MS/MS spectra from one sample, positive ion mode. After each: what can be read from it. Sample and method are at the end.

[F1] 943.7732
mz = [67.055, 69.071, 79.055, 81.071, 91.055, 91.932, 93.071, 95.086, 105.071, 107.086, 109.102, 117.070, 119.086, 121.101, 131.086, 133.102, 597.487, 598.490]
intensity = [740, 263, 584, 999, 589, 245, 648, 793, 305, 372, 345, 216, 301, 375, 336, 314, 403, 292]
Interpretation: Fragments with one fitting formula: 133.102 C10H13+, 121.101 C9H13+, 117.070 C9H9+, 109.102 C8H13+, 107.086 C8H11+, 105.071 C8H9+, 95.086 C7H11+, 93.071 C7H9+, 91.055 C7H7+, 81.071 C6H9+, 79.055 C6H7+, 69.071 C5H9+, 67.055 C5H7+. Commonly read as 91.055 (benzyl or tropylium), though other structures fit. RT = 928 s

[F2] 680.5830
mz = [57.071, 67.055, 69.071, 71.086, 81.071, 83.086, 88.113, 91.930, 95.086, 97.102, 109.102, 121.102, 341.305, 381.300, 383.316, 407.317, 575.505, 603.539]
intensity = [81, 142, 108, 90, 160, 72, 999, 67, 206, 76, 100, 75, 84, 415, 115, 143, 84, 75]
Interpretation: Tentative composition C41H78NO6+. This scan alone may not settle the call. Confidence 0.81. RT = 862 s.
Annotated peaks: 603.539 = C39H71O4+ | 575.505 = C37H67O4+ | 407.317 = C25H43O4+ | 383.316 = C23H43O4+ | 381.300 = C23H41O4+ | 341.305 = C21H41O3+ | 121.102 = C9H13+ | 109.102 = C8H13+ | 97.102 = C7H13+ | 95.086 = C7H11+ | 83.086 = C6H11+ | 81.071 = C6H9+ | 71.086 = C5H11+ | 69.071 = C5H9+ | 67.055 = C5H7+ | 57.071 = C4H9+

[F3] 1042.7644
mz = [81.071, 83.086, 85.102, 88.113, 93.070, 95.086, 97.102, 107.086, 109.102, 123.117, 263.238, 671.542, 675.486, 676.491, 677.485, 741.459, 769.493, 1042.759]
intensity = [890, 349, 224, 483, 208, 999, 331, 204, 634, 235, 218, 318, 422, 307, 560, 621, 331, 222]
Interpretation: Fragments with one fitting formula: 123.117 C9H15+, 109.102 C8H13+, 107.086 C8H11+, 97.102 C7H13+, 95.086 C7H11+, 93.070 C7H9+, 88.113 C5H14N+, 85.102 C6H13+, 83.086 C6H11+, 81.071 C6H9+. RT = 964 s

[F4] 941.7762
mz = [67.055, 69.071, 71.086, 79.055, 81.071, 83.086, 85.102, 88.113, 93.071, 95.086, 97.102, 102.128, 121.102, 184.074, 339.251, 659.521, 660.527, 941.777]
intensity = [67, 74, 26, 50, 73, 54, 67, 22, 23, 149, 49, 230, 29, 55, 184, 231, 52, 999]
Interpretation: Tentative composition C57H106NaO8+. RT = 900 s.
Annotated peaks: 941.777 = precursor | 659.521 = C39H72NaO6+ | 339.251 = C18H36NaO4+ | 121.102 = C9H13+ | 97.102 = C7H13+ | 95.086 = C7H11+ | 93.071 = C7H9+ | 85.102 = C6H13+ | 83.086 = C6H11+ | 81.071 = C6H9+ | 79.055 = C6H7+ | 71.086 = C5H11+ | 69.071 = C5H9+ | 67.055 = C5H7+

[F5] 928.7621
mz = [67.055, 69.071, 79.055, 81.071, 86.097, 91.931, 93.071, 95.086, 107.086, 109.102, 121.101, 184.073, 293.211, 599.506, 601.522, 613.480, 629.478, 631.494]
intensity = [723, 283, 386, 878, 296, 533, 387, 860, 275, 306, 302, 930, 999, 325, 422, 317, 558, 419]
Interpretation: Fragments with one fitting formula: 109.102 C8H13+, 107.086 C8H11+, 95.086 C7H11+, 93.071 C7H9+, 86.097 C5H12N+, 81.071 C6H9+, 79.055 C6H7+, 69.071 C5H9+, 67.055 C5H7+. RT = 862 s

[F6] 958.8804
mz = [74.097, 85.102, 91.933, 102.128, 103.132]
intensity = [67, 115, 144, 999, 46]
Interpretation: Tentative composition C61H116NO6+. Confidence 0.88. RT = 1068 s.
Annotated peaks: 85.102 = C6H13+

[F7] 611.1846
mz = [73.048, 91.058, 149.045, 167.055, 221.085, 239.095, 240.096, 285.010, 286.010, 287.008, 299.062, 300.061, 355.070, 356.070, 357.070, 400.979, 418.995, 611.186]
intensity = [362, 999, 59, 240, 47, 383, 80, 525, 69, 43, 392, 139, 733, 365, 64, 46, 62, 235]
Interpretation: Likely siloxane background ion. Confidence 0.95. RT = 1005 s

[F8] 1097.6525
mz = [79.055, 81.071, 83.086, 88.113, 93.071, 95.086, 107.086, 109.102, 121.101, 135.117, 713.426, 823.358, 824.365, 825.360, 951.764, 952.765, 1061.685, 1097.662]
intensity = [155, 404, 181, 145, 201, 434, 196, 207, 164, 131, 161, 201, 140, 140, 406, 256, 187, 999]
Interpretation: Mass differences fit HCl to 1061.685. Fragments with one fitting formula: 109.102 C8H13+, 107.086 C8H11+, 95.086 C7H11+, 93.071 C7H9+, 88.113 C5H14N+, 83.086 C6H11+, 81.071 C6H9+, 79.055 C6H7+. RT = 873 s

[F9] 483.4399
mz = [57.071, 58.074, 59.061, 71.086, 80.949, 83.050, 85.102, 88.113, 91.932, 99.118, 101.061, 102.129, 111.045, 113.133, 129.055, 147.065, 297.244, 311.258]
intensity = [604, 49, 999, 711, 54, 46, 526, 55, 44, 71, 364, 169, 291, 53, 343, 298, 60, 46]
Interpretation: Likely formula C30H58O4 ([M+H]+, ion C30H59O4+). This scan alone may not settle the call. Confidence 0.91. RT = 1108 s.
Annotated peaks: 311.258 = C19H35O3+ | 297.244 = C18H33O3+ | 147.065 = C6H11O4+ | 129.055 = C6H9O3+ | 113.133 = C8H17+ | 111.045 = C6H7O2+ | 101.061 = C5H9O2+ | 99.118 = C7H15+ | 85.102 = C6H13+ | 83.050 = C5H7O+ | 71.086 = C5H11+ | 57.071 = C4H9+
Ranked candidates for C30H58O4 [M+H]+: bis(10-methylundecyl) hexanedioate, CC(C)CCCCCCCCCOC(=O)CCCCC(=O)OCCCCCCCCCC(C)C: 0.21 | didodecyl hexanedioate, CCCCCCCCCCCCOC(=O)CCCCC(=O)OCCCCCCCCCCCC: 0.08 | bis(2-ethyldecyl) hexanedioate, CCCCCCCCC(CC)COC(=O)CCCCC(=O)OCC(CC)CCCCCCCC: 0.04 | bis(2-butyloctyl) hexanedioate, CCCCCCC(CCCC)COC(=O)CCCCC(=O)OCC(CCCC)CCCCCC: 0.04 | none of these: 0.63

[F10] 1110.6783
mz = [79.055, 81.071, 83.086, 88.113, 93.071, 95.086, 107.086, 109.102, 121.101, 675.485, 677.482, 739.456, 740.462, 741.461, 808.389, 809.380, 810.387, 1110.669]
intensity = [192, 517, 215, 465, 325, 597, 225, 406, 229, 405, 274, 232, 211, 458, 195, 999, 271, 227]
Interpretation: Fragments with one fitting formula: 109.102 C8H13+, 107.086 C8H11+, 95.086 C7H11+, 93.071 C7H9+, 88.113 C5H14N+, 83.086 C6H11+, 81.071 C6H9+, 79.055 C6H7+. RT = 951 s

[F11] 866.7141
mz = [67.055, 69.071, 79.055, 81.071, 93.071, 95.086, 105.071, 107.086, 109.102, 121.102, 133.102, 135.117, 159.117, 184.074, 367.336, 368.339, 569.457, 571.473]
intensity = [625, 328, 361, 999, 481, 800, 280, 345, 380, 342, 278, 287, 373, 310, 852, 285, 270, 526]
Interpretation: Fragments with one fitting formula: 133.102 C10H13+, 121.102 C9H13+, 109.102 C8H13+, 107.086 C8H11+, 105.071 C8H9+, 95.086 C7H11+, 93.071 C7H9+, 81.071 C6H9+, 79.055 C6H7+, 69.071 C5H9+, 67.055 C5H7+. RT = 917 s

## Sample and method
Sample origin: Homo sapiens
Instrument: Q-Exactive
Preparation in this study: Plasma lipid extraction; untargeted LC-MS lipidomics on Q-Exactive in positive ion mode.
Material: plasma
Method: positive mode LC-MS, Q-Exactive
Clinical group: early-stage lung cancer
Title: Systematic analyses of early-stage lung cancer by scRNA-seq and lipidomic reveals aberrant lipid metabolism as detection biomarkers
